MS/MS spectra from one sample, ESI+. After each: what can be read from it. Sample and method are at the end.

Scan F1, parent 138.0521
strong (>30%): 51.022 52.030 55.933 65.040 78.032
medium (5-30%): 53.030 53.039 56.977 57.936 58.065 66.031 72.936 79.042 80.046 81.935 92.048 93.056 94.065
Mass differences fit C2H4O2 to 78.032. Small ions: 65.040 C5H5+, 58.065 C3H8N+, 53.039 C4H5+. Eluted at 56 s.

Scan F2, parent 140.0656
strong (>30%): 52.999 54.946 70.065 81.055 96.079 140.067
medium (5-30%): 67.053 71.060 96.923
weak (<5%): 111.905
Small ions: 71.060 C3H7N2+. Eluted at 57 s.

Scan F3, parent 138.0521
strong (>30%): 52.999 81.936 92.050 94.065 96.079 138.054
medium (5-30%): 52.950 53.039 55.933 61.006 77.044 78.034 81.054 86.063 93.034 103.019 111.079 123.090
The ion is C7H8NO2+. Some main peaks are unassigned, so the spectrum may be mixed. Eluted at 56 s.

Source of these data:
Organism: Antarctic bacteria
Instrument: Agilent QTOF
Preparation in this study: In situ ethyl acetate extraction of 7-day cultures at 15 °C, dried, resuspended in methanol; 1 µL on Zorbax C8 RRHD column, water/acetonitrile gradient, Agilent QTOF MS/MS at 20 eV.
This injection: treatment: untreated control; medium: SCA
Dataset: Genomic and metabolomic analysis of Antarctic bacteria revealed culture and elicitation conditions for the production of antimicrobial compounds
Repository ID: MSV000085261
